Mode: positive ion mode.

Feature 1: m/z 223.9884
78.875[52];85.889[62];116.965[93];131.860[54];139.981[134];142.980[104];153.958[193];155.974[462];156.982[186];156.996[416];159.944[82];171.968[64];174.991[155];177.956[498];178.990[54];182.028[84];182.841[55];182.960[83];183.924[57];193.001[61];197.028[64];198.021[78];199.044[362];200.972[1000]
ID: Likely inorganic or metal-containing ion. Observed at 14.9 min.

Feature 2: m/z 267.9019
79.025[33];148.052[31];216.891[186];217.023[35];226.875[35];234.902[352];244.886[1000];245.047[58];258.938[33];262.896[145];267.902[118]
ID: Likely inorganic or metal-containing ion. Observed at 14.9 min.

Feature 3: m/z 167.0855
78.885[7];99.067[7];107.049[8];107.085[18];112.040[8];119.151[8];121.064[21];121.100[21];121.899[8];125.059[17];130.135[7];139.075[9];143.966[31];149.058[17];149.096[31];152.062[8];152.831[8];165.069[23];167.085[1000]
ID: Ion formula probably C13H11+. Possibly formed in the source. Observed at 15.0 min.

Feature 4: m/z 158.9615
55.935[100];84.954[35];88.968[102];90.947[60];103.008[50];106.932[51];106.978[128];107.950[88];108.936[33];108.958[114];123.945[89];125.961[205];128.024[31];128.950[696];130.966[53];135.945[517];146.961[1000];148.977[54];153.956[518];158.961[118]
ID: Likely inorganic or metal-containing ion. Observed at 15.5 min.

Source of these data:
Source given for the study: environmental samples
Instrument: LTQ Orbitrap Elite
Sample: material: sea spray aerosol on filter
Study: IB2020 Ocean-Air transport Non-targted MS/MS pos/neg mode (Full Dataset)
